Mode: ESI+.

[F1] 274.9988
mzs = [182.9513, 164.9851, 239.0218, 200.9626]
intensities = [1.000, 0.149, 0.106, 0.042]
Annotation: Reads as inorganic or metal-containing ion. Retention time: 4.4 min.

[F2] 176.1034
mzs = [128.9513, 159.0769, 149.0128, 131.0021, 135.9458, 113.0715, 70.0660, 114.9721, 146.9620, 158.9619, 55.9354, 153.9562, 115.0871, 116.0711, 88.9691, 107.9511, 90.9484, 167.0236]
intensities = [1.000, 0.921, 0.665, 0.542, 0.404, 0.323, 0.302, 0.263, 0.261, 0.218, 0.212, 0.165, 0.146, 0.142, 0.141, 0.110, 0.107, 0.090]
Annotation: The ion is C6H14N3O3+. Some main peaks are unassigned, so the spectrum may be mixed. Retention time: 4.6 min.

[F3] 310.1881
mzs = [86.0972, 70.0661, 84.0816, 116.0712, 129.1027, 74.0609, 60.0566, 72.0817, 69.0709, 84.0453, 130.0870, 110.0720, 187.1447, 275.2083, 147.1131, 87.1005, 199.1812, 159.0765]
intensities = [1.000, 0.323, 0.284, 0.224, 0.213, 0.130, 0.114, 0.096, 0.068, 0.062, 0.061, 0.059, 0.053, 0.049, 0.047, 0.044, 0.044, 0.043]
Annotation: Small ions: 130.0870 C6H12NO2+, 116.0712 C5H10NO2+, 86.0972 C5H12N+, 84.0816 C5H10N+, 84.0453 C4H6NO+, 74.0609 C3H8NO+, 72.0817 C4H10N+, 70.0661 C4H8N+, 69.0709 C5H9+. Retention time: 6.8 min.

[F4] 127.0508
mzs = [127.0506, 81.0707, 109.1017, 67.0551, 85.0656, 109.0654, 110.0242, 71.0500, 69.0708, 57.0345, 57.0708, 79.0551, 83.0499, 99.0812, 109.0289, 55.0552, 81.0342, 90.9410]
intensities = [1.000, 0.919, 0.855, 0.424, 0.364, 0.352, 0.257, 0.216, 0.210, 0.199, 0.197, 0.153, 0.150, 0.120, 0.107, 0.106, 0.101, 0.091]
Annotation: C5H7N2O2+; most likely C5H6N2O2 as [M+H]+. No structure assigned. Some main peaks are unassigned, so the spectrum may be mixed. Retention time: 7.1 min.

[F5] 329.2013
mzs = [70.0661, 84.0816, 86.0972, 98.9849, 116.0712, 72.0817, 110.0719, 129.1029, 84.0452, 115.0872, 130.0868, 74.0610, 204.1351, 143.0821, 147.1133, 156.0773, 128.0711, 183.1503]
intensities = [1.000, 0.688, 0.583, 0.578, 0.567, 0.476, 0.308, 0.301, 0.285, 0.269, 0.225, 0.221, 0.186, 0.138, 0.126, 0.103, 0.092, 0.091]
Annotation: Small ions: 156.0773 C6H10N3O2+, 147.1133 C6H15N2O2+, 143.0821 C6H11N2O2+, 116.0712 C5H10NO2+, 115.0872 C5H11N2O+, 86.0972 C5H12N+, 84.0816 C5H10N+, 84.0452 C4H6NO+, 74.0610 C3H8NO+, 72.0817 C4H10N+, 70.0661 C4H8N+. Retention time: 7.2 min.

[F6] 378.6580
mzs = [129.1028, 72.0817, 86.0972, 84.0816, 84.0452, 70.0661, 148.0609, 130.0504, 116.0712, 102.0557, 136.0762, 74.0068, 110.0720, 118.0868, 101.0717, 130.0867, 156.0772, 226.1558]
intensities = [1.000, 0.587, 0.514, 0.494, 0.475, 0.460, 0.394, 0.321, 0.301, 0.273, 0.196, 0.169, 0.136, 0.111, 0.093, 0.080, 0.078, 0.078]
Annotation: Small ions: 156.0772 C6H10N3O2+, 130.0504 C5H8NO3+, 118.0868 C5H12NO2+, 116.0712 C5H10NO2+, 102.0557 C4H8NO2+, 101.0717 C4H9N2O+, 86.0972 C5H12N+, 84.0816 C5H10N+, 84.0452 C4H6NO+, 72.0817 C4H10N+, 70.0661 C4H8N+. Retention time: 7.2 min.

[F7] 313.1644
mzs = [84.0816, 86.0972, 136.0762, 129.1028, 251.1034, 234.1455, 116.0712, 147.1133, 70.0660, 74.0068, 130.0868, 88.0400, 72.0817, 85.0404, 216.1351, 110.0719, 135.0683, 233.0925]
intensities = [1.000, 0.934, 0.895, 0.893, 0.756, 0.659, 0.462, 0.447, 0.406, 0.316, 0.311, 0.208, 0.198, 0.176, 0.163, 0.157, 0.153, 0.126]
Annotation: Small ions: 147.1133 C6H15N2O2+, 116.0712 C5H10NO2+, 88.0400 C3H6NO2+, 86.0972 C5H12N+, 85.0404 C3H5N2O+, 84.0816 C5H10N+, 72.0817 C4H10N+, 70.0660 C4H8N+. Retention time: 7.4 min.

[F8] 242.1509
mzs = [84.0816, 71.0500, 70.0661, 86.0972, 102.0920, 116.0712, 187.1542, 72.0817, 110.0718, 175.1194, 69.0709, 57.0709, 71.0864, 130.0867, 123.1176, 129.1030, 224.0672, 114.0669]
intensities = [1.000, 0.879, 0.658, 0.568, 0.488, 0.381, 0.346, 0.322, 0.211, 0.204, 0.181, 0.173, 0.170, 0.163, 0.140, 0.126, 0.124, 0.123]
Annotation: Formula candidates: C11H20N3O3+ 0.24. Small ions: 129.1030 C6H13N2O+, 123.1176 C9H15+, 116.0712 C5H10NO2+, 110.0718 C5H8N3+, 102.0920 C5H12NO+, 86.0972 C5H12N+, 84.0816 C5H10N+, 72.0817 C4H10N+, 71.0864 C5H11+, 71.0500 C4H7O+, 70.0661 C4H8N+, 69.0709 C5H9+, 57.0709 C4H9+. Retention time: 7.4 min.

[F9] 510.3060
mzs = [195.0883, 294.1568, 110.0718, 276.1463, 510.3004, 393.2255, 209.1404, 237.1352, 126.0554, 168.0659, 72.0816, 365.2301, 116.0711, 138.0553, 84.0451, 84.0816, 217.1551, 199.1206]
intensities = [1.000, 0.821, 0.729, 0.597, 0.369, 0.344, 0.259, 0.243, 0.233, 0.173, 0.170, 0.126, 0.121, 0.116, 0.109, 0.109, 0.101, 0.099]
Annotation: Small ions: 116.0711 C5H10NO2+, 110.0718 C5H8N3+, 84.0816 C5H10N+, 84.0451 C4H6NO+, 72.0816 C4H10N+. Retention time: 7.4 min.

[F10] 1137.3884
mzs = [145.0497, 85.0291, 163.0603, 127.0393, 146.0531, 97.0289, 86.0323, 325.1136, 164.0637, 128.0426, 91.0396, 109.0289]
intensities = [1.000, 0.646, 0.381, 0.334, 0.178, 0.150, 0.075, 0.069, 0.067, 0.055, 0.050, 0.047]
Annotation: Small ions: 97.0289 C5H5O2+, 85.0291 C4H5O2+. Retention time: 7.5 min.

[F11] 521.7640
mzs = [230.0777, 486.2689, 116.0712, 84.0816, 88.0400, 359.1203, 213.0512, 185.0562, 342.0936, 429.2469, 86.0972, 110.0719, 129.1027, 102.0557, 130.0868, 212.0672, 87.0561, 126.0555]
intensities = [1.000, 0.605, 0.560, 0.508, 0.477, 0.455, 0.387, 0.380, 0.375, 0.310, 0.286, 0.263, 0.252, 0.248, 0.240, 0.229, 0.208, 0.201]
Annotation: Small ions: 116.0712 C5H10NO2+, 102.0557 C4H8NO2+, 88.0400 C3H6NO2+, 87.0561 C3H7N2O+, 86.0972 C5H12N+, 84.0816 C5H10N+. Retention time: 7.6 min.

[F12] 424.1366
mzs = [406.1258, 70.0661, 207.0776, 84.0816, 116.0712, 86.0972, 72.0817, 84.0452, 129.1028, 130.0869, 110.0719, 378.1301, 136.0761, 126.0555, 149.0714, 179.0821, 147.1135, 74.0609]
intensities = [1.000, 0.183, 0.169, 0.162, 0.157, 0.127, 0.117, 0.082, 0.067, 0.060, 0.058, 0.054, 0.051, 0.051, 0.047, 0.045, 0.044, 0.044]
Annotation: Formula candidates: C18H22N3O9+ 0.81. Top candidate: [M+H]+ of C18H21N3O9. Under C18H22N3O9+: fragments: 406.1258 C18H20N3O8+, 378.1301 C17H20N3O7+, 207.0776 C10H11N2O3+, 179.0821 C9H11N2O2+, 149.0714 C8H9N2O+, 147.1135 C6H15N2O2+, 136.0761 C8H10NO+, 130.0869 C6H12NO2+, 129.1028 C6H13N2O+, 126.0555 C6H8NO2+, 116.0712 C5H10NO2+, 110.0719 C5H8N3+, 86.0972 C5H12N+, 84.0816 C5H10N+, 84.0452 C4H6NO+, 74.0609 C3H8NO+, 72.0817 C4H10N+, 70.0661 C4H8N+. Losses from the precursor: H2O to 406.1258. Retention time: 7.7 min.

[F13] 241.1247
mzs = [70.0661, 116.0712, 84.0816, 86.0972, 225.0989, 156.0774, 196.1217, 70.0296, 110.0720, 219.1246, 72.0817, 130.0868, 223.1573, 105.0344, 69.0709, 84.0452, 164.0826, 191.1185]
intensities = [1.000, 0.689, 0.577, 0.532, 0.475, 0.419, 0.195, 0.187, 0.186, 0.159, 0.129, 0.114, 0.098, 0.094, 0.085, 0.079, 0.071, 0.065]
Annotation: Small ions: 69.0709 C5H9+. Retention time: 7.8 min.

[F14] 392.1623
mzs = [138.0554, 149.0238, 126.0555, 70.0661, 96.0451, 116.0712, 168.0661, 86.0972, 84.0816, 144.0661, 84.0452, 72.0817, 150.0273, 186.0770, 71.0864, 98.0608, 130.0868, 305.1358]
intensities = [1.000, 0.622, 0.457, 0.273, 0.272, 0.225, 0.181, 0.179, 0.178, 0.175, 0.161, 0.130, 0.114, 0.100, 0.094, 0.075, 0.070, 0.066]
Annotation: Small ions: 144.0661 C6H10NO3+, 116.0712 C5H10NO2+, 98.0608 C5H8NO+, 96.0451 C5H6NO+, 86.0972 C5H12N+, 84.0816 C5H10N+, 84.0452 C4H6NO+, 72.0817 C4H10N+, 71.0864 C5H11+, 70.0661 C4H8N+. Retention time: 7.9 min.

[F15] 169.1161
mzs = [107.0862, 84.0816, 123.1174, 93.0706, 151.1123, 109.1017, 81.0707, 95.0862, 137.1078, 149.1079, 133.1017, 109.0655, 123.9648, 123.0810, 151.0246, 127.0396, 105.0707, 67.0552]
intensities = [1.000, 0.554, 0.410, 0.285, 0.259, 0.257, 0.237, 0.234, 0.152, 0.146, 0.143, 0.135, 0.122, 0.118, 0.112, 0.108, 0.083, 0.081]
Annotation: Small ions: 149.1079 C9H13N2+. Retention time: 7.9 min.

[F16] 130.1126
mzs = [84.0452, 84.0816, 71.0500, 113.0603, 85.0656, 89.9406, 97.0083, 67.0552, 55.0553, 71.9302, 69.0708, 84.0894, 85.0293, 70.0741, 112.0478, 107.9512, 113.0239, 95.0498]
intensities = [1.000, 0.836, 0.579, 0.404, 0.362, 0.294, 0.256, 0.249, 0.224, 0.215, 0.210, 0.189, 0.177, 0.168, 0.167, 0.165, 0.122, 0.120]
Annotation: Small ions: 85.0656 C5H9O+, 84.0816 C5H10N+, 71.0500 C4H7O+, 69.0708 C5H9+, 55.0553 C4H7+. Retention time: 7.9 min.

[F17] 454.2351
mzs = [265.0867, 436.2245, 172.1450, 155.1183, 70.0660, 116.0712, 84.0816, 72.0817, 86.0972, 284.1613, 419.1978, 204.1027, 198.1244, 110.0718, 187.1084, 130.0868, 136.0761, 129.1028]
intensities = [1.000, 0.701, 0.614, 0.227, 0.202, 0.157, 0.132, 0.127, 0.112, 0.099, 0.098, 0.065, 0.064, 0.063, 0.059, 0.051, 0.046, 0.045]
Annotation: Formula candidates: C25H32N3O5+ 0.90. Top candidate: [M+H]+ of C25H31N3O5. Under C25H32N3O5+: fragment formulas: 436.2245 C25H30N3O4+, 419.1978 C25H27N2O4+, 284.1613 C13H22N3O4+, 265.0867 C17H13O3+, 204.1027 C12H14NO2+, 198.1244 C9H16N3O2+, 187.1084 C8H15N2O3+, 172.1450 C8H18N3O+, 155.1183 C8H15N2O+, 136.0761 C8H10NO+, 130.0868 C6H12NO2+, 129.1028 C6H13N2O+, 116.0712 C5H10NO2+, 110.0718 C5H8N3+, 86.0972 C5H12N+, 84.0816 C5H10N+, 72.0817 C4H10N+, 70.0660 C4H8N+. Losses from the precursor: H2O to 436.2245. Retention time: 8.0 min.

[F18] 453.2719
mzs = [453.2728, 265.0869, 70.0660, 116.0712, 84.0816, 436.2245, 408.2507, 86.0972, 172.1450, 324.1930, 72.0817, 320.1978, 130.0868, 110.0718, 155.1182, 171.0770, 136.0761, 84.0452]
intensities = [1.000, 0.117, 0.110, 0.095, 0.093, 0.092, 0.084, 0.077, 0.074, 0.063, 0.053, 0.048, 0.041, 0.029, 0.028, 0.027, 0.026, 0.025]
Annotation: Formula candidates: C22H37N4O6+ 0.12. Losses from the precursor: CH3NO to 408.2507. Small ions: 172.1450 C8H18N3O+, 171.0770 C7H11N2O3+, 116.0712 C5H10NO2+, 110.0718 C5H8N3+, 86.0972 C5H12N+, 84.0816 C5H10N+, 84.0452 C4H6NO+, 72.0817 C4H10N+, 70.0660 C4H8N+. Retention time: 8.0 min.

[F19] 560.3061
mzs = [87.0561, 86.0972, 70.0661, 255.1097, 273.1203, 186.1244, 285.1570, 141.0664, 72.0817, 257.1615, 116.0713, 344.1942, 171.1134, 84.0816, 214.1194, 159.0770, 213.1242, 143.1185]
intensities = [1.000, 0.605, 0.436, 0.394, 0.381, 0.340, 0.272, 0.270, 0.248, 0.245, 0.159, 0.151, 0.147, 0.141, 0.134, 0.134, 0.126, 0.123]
label = ["C3H7N2O+", "C5H12N+", "C4H8N+", "", "", "C8H16N3O2+", "", "C6H9N2O2+", "C4H10N+", "C11H21N4O3+", "C5H10NO2+", "", "C8H15N2O2+", "C5H10N+", "C9H16N3O3+", "C6H11N2O3+", "C10H17N2O3+", "C7H15N2O+"]
Annotation: Ion formula probably C23H42N7O9+. The call may need more than this one scan. Retention time: 8.2 min.

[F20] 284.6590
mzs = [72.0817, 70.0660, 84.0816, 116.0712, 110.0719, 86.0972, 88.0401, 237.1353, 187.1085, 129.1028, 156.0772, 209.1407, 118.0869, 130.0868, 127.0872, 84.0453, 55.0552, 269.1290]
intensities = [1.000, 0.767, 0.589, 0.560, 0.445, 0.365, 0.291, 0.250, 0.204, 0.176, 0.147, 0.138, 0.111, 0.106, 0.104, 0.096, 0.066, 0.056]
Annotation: Small ions: 84.0816 C5H10N+, 84.0453 C4H6NO+, 72.0817 C4H10N+, 70.0660 C4H8N+, 55.0552 C4H7+. Retention time: 8.2 min.

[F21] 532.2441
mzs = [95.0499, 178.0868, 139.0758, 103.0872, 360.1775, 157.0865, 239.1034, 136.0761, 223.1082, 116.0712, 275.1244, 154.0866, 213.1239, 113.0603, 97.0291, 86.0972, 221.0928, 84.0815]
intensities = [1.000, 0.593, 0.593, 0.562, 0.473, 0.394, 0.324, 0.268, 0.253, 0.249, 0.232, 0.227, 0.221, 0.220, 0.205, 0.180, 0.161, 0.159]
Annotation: Small ions: 116.0712 C5H10NO2+, 113.0603 C6H9O2+, 103.0872 C4H11N2O+, 97.0291 C5H5O2+, 95.0499 C6H7O+, 86.0972 C5H12N+, 84.0815 C5H10N+. Retention time: 8.2 min.

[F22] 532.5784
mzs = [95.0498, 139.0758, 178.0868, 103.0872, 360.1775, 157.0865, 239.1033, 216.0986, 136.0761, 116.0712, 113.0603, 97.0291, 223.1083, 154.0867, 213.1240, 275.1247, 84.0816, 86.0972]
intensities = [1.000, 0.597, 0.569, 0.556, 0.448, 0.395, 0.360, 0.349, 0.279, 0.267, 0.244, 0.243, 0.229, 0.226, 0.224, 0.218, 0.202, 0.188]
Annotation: Small ions: 116.0712 C5H10NO2+, 103.0872 C4H11N2O+, 97.0291 C5H5O2+, 95.0498 C6H7O+, 86.0972 C5H12N+, 84.0816 C5H10N+. Retention time: 8.2 min.

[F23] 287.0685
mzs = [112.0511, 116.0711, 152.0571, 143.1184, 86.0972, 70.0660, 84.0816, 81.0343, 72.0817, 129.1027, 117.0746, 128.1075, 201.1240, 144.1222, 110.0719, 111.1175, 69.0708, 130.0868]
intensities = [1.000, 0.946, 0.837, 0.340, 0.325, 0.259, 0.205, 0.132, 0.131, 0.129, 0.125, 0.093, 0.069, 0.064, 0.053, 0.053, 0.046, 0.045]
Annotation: Small ions: 116.0711 C5H10NO2+, 111.1175 C8H15+, 86.0972 C5H12N+, 84.0816 C5H10N+, 81.0343 C5H5O+, 72.0817 C4H10N+, 70.0660 C4H8N+. Retention time: 8.2 min.

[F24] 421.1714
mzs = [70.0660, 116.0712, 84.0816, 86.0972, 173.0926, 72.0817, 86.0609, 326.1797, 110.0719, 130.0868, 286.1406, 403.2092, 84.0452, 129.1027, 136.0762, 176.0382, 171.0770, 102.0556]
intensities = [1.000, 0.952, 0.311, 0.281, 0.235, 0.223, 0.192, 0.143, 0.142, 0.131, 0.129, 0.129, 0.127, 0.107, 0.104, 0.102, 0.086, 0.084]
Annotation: Small ions: 173.0926 C7H13N2O3+, 171.0770 C7H11N2O3+, 116.0712 C5H10NO2+, 102.0556 C4H8NO2+, 86.0972 C5H12N+, 86.0609 C4H8NO+, 84.0816 C5H10N+, 84.0452 C4H6NO+, 72.0817 C4H10N+, 70.0660 C4H8N+. Retention time: 8.2 min.

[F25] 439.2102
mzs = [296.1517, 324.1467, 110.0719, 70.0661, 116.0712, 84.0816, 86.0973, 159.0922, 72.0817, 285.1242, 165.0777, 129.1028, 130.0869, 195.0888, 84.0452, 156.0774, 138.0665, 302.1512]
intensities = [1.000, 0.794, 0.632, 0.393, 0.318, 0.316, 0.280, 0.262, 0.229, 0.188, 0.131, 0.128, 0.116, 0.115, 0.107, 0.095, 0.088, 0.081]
label = ["C16H18N5O+", "C17H18N5O2+", "C5H8N3+", "C4H8N+", "C5H10NO2+", "C5H10N+", "C5H12N+", "C10H11N2+", "C4H10N+", "C16H17N2O3+", "C7H9N4O+", "C6H13N2O+", "C6H12NO2+", "C8H11N4O2+", "C4H6NO+", "C6H10N3O2+", "C6H8N3O+", "C16H20N3O3+"]
Annotation: Likely NC(Cc1cnc[nH]1)C(=O)NC(Cc1c[nH]c2ccccc12)C(=O)N1CCCC1C(=O)O or a close isomer (C22H26N6O4, [M+H]+). Likely class: Carboxylic acids and derivatives. Retention time: 8.3 min.
Ranked candidates for C22H26N6O4 [M+H]+: NC(Cc1cnc[nH]1)C(=O)NC(Cc1c[nH]c2ccccc12)C(=O)N1CCCC1C(=O)O 75% | NC(Cc1c[nH]c2ccccc12)C(=O)NC(Cc1cnc[nH]1)C(=O)N1CCCC1C(=O)O 5% | not listed 20%

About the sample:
Organism or sample type: Mus musculus
Acquired on: Q-Exactive
Study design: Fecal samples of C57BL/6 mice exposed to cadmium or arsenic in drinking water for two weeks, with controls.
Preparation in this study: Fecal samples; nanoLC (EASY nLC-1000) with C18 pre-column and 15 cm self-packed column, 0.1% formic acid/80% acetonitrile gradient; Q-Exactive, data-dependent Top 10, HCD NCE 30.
Time: 2 weeks exposure
Material: feces
Method: nanoLC Q-Exactive positive DDA
Medium: drinking water
Strain: C57BL/6
Data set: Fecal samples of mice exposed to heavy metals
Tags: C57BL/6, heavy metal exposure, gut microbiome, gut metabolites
